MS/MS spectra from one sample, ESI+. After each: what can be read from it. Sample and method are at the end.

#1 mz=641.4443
abundant, above 20% of base peak:
81.0702 [C6H9+],95.0857 [C7H11+],105.0701 [C8H9+],107.0857 [C8H11+],109.1012 [C8H13+],121.1015 [C9H13+],137.1326 [C10H17+],241.1583 [C17H21O+],435.3260 [C30H43O2+],623.4305 [C39H59O6+ loss of H2O]
Identity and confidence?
Best ion formula, uncertain: C39H61O7+. Another ion of the same compound would help confirm this. RT 6.0 min.

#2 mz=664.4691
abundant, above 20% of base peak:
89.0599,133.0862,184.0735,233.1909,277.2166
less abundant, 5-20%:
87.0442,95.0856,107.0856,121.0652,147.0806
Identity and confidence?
Fragments with one fitting formula: 133.0862 C6H13O3+, 121.0652 C8H9O+, 107.0856 C8H11+, 95.0856 C7H11+, 89.0599 C4H9O2+, 87.0442 C4H7O2+. Commonly read as 133.0862 (polyethylene glycol unit), 89.0599 (polyethylene glycol unit), though other structures fit. RT 6.0 min.

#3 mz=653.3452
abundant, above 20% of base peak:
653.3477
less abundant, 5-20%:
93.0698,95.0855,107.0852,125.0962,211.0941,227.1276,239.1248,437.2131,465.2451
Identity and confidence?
Fragments with one fitting formula: 125.0962 C8H13O+, 107.0852 C8H11+, 95.0855 C7H11+, 93.0698 C7H9+. RT 6.0 min.

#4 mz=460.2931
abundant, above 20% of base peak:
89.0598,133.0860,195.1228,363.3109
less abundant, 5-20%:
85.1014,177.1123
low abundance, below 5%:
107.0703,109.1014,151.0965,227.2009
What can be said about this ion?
Fragments with one fitting formula: 133.0860 C6H13O3+, 89.0598 C4H9O2+, 85.1014 C6H13+. Commonly read as 133.0860 (polyethylene glycol unit), 89.0598 (polyethylene glycol unit), though other structures fit. RT 6.0 min.

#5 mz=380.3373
abundant, above 20% of base peak:
89.0599,133.0861,195.1230 [C8H19O5+],363.3109 [C20H43O5+ loss of NH3]
less abundant, 5-20%:
85.1014 [C6H13+],151.0971 [C6H15O4+],177.1125
low abundance, below 5%:
97.1012,107.0703 [C4H11O3+],111.1169
What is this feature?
Likely 3,6,9,12-Tetraoxatetracosan-1-ol, CCCCCCCCCCCCOCCOCCOCCOCCO or a close isomer (C20H42O5, [M+NH4]+). RT 6.0 min.
Structure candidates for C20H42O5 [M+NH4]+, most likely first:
- 3,6,9,12-Tetraoxatetracosan-1-ol, CCCCCCCCCCCCOCCOCCOCCOCCO, p=82%
- 2-[2-[2-[2-(3-methylundecoxy)ethoxy]ethoxy]ethoxy]ethanol, CCCCCCCCC(C)CCOCCOCCOCCOCCO, p=6%
- other, p=12%

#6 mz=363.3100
abundant, above 20% of base peak:
85.1014 [C6H13+],89.0599,133.0861
less abundant, 5-20%:
81.0701 [C6H9+],95.0857 [C7H11+],107.0856 [C8H11+],121.1013 [C9H13+],133.1010 [C10H13+],149.1328 [C11H17+],195.1230 [C8H19O5+]
Which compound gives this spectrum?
[M+H]+ of C20H42O5; a weak lead is 3,6,9,12-Tetraoxatetracosan-1-ol, CCCCCCCCCCCCOCCOCCOCCOCCO or something close to it. Class: Organooxygen compounds. RT 6.0 min.
Structure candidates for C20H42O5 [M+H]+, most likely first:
- 3,6,9,12-Tetraoxatetracosan-1-ol, CCCCCCCCCCCCOCCOCCOCCOCCO, p=29%
- 2-[2-[2-[2-(3-methylundecoxy)ethoxy]ethoxy]ethoxy]ethanol, CCCCCCCCC(C)CCOCCOCCOCCOCCO, p=3%
- other, p=68%

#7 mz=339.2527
abundant, above 20% of base peak:
79.0544 [C6H7+],81.0701 [C6H9+],93.0701 [C7H9+],95.0857 [C7H11+],107.0856 [C8H11+],109.1013 [C8H13+],119.0857 [C9H11+],275.2003 [C18H27O2+ loss of C2H8O2],293.2114 [C18H29O3+ loss of C2H6O],339.2534 [C20H35O4+ (precursor)]
What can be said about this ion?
A weak lead: FA 18:3;O2 ethyl ester, C20H34O4, [M+H]+. RT 6.0 min.

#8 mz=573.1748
abundant, above 20% of base peak:
573.1738 [C30H30NaO10+ (precursor)]
less abundant, 5-20%:
233.0786 [C11H14NaO4+],385.2351
low abundance, below 5%:
81.0701 [C6H9+],95.0857 [C7H11+],97.1013 [C7H13+],107.0856 [C8H11+],109.1012 [C8H13+],125.0962 [C8H13O+],451.1356 [C23H24NaO8+]
Identity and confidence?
Likely formula C30H30O10 ([M+Na]+, ion C30H30NaO10+). Another ion of the same compound would help confirm this. RT 6.0 min.

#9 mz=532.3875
abundant, above 20% of base peak:
89.0599,121.0649 [C8H9O+],133.0861,165.0910 [C10H13O2+],233.1905 [C16H25O+],277.2163 [C18H29O2+],515.3583 [C28H51O8+ loss of NH3]
less abundant, 5-20%:
87.0441 [C4H7O2+],147.0807 [C10H11O+],403.2335 [C20H35O8+]
Best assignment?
[M+NH4]+ of C28H50O8; best candidate, uncertain: CC(C)(C)CC(C)(C)c1ccc(OCCOCCOCCOCCOCCOCCOCCO)cc1. Class: Benzene and substituted derivatives. RT 6.0 min.
Structure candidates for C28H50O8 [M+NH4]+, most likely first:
- CC(C)(C)CC(C)(C)c1ccc(OCCOCCOCCOCCOCCOCCOCCO)cc1, p=70%
- other, p=30%

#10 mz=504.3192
abundant, above 20% of base peak:
89.0599 [C4H9O2+],133.0860 [C6H13O3+],227.2008 [C14H27O2+],407.3372 [C22H47O6+ loss of H3NO3S]
less abundant, 5-20%:
85.1014 [C6H13+],87.0441 [C4H7O2+],95.0859 [C7H11+],177.1126 [C8H17O4+],228.2045,239.1494 [C10H23O6+]
Best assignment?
Likely C12-alkyl-5-ethoxy-sulfate, CCCCCCCCCCCCOCCOCCOCCOCCOCCOS(=O)(=O)O or a close isomer (C22H46O9S, [M+NH4]+). RT 6.1 min.
Structure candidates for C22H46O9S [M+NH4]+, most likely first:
- C12-alkyl-5-ethoxy-sulfate, CCCCCCCCCCCCOCCOCCOCCOCCOCCOS(=O)(=O)O, p=72%
- other, p=28%

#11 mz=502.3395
abundant, above 20% of base peak:
89.0599 [C4H9O2+],133.0860 [C6H13O3+],227.2009 [C14H27O2+],407.3375
less abundant, 5-20%:
85.1014 [C6H13+],87.0444 [C4H7O2+],95.0858 [C7H11+],177.1127 [C8H17O4+],228.2042,239.1491 [C10H23O6+]
Which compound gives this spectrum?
Likely formula C26H44O8 ([M+NH4]+, ion C26H48NO8+). This scan alone may not settle the call. RT 6.1 min.
Structure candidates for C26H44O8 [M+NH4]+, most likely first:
- CC(C)(C)CC(C)(C)c1ccc(OCCOCCOCCOCCOCCOCC(=O)O)cc1, p=27%
- CCCCCC(C)(C)c1ccc(OCCOCCOCCOCCOCCOCC(=O)O)cc1, p=5%
- other, p=68%

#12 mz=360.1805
abundant, above 20% of base peak:
105.0336 [C7H5O+],163.0754 [C10H11O2+]
less abundant, 5-20%:
106.0499,147.0805 [C10H11O+],232.0753
low abundance, below 5%:
118.8620,119.0854 [C9H11+],126.0999,150.1507,219.9065
What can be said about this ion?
[M+NH4]+ of C20H22O5; best candidate, uncertain: Di(propylene glycol) dibenzoate, CC(COCC(C)OC(=O)c1ccccc1)OC(=O)c1ccccc1. RT 6.1 min.
Structure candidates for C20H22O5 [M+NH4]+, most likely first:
- Di(propylene glycol) dibenzoate, CC(COCC(C)OC(=O)c1ccccc1)OC(=O)c1ccccc1, p=50%
- 2-(2-benzoyloxypropoxy)propyl benzoate, CC(COC(=O)c1ccccc1)OCC(C)OC(=O)c1ccccc1, p=20%
- 2-(1-benzoyloxypropan-2-yloxy)propyl benzoate, CC(COC(=O)c1ccccc1)OC(C)COC(=O)c1ccccc1, p=11%
- 3-(3-benzoyloxypropoxy)propyl benzoate, O=C(OCCCOCCCOC(=O)c1ccccc1)c1ccccc1, p=5%
- other, p=14%

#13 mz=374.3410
abundant, above 20% of base peak:
133.0649 [C9H9O+],240.2688 [C16H34N+],374.3421 [C25H44NO+ (precursor)]
less abundant, 5-20%:
105.0700 [C8H9+]
low abundance, below 5%:
91.0543 [C7H7+],119.0856 [C9H11+],211.2053 [C14H27O+],239.2371 [C16H31O+],333.1750,351.1841
Which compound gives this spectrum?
Likely formula C25H44NO ([M]+, ion C25H44NO+). RT 6.1 min.
Structure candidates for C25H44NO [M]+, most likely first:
- CCCCCCCCCCCCCC[N+](C)(C)Cc1ccc(C(C)=O)cc1 (in silico), p=20%
- other, p=80%

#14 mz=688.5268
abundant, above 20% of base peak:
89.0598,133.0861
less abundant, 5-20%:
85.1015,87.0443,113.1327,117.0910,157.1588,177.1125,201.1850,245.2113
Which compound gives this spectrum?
Fragments with one fitting formula: 157.1588 C10H21O+, 133.0861 C6H13O3+, 117.0910 C6H13O2+, 113.1327 C8H17+, 89.0598 C4H9O2+, 87.0443 C4H7O2+, 85.1015 C6H13+. Commonly read as 133.0861 (polyethylene glycol unit), 89.0598 (polyethylene glycol unit), though other structures fit. RT 6.1 min.

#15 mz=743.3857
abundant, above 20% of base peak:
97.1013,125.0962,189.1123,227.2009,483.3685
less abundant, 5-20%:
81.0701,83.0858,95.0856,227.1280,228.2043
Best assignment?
Tentative formulas, best first: C37H59O15+ 0.71. If right, neutral C37H58O15, [M+H]+. If C37H59O15+: assigned ions: 483.3685 C28H51O6+, 227.2009 C14H27O2+, 227.1280 C12H19O4+, 189.1123 C9H17O4+, 125.0962 C8H13O+, 97.1013 C7H13+, 95.0856 C7H11+, 83.0858 C6H11+, 81.0701 C6H9+. RT 6.1 min.

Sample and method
Study organism: Homo sapiens
Acquired on: Q Exactive
Study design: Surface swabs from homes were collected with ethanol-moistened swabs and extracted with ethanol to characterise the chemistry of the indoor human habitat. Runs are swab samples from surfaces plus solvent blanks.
Material: surface swab
Setting: house
Extract: ethanol
Data set: Homechem LCMS data
Tags: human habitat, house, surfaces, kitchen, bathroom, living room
